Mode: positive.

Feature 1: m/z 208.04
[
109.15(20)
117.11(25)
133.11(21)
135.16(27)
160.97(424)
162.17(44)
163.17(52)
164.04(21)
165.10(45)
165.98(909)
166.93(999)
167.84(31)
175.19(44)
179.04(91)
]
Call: Likely inorganic or metal-containing ion. Eluted at 18.1 min.

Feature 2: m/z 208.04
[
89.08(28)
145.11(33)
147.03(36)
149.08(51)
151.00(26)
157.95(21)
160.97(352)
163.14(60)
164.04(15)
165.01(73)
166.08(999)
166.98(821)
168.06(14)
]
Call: Likely inorganic or metal-containing ion. This scan alone may not settle the call. Eluted at 18.1 min.

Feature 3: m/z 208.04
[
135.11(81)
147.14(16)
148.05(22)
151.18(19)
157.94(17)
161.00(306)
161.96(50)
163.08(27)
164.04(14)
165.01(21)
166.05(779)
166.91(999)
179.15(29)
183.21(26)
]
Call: Likely inorganic or metal-containing ion. This scan alone may not settle the call. Eluted at 18.1 min.

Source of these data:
Species: Thalassiosira pseudonana
MS platform: Thermo Scientific LTQ FT Ultra
This injection: method: reverse phase LC, LTQ FT Ultra, ESI positive; extract: 90:10 water:acetonitrile
Title: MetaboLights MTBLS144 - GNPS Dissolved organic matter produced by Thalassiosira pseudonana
Keywords: Thalassiosira pseudonana
